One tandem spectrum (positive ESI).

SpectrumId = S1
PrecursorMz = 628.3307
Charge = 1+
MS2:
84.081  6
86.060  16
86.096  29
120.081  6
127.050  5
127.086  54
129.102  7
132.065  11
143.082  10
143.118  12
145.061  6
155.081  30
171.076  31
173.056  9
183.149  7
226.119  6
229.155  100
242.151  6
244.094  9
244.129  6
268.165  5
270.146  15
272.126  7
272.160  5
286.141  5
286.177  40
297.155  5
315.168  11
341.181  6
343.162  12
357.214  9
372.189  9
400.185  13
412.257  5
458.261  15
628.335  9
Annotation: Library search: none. No formula scored well. Fragments with one fitting formula: 173.056 C6H9N2O4+, 171.076 C7H11N2O3+, 155.081 C7H11N2O2+, 145.061 C5H9N2O3+, 143.118 C7H15N2O+, 143.082 C6H11N2O2+, 132.065 C5H10NO3+, 129.102 C6H13N2O+, 127.086 C6H11N2O+, 127.050 C5H7N2O2+, 120.081 C8H10N+, 86.096 C5H12N+, 86.060 C4H8NO+, 84.081 C5H10N+. RT = 236 s

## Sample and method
Organism or sample type: Burkholderia
Acquired on: Orbitrap ID-X
Method: Orbitrap ID-X LC-MS/MS
Extract: methanol pellet extraction
Medium: 2S4G
Data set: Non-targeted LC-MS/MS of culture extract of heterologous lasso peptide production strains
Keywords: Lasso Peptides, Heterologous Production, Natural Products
